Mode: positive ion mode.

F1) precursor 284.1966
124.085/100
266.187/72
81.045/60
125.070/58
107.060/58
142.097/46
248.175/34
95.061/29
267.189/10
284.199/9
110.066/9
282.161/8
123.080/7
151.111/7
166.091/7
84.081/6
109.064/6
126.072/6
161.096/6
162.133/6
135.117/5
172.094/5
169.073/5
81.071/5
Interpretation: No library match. Formula: undetermined. Mass differences fit 2 H2O to 248.175. Fragments with one fitting formula: 151.111 C10H15O+, 109.064 C7H9O+, 107.060 C6H7N2+, 81.045 C4H5N2+. tR 0.9 min.

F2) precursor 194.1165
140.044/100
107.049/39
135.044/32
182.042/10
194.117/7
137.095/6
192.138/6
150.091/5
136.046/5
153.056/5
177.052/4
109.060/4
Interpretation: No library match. Formula: undetermined. Mass differences fit C3H9N to 135.044. Fragments with one fitting formula: 107.049 C7H7O+. tR 1.0 min.

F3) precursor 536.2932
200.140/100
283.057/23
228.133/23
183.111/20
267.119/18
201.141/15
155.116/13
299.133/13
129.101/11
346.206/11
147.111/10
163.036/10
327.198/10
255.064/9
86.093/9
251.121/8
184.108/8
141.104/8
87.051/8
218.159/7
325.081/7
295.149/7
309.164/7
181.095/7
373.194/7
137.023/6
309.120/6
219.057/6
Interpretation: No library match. Formula: undetermined. tR 3.1 min.

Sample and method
Source given for the study: Homo sapiens
Acquired on: maXis
Run details: method: C18 RP-UHPLC, positive polarity, Bruker maXis Impact; extract: ethanol
Project: CIAO C18-LC-MS/MS Positive Polarity
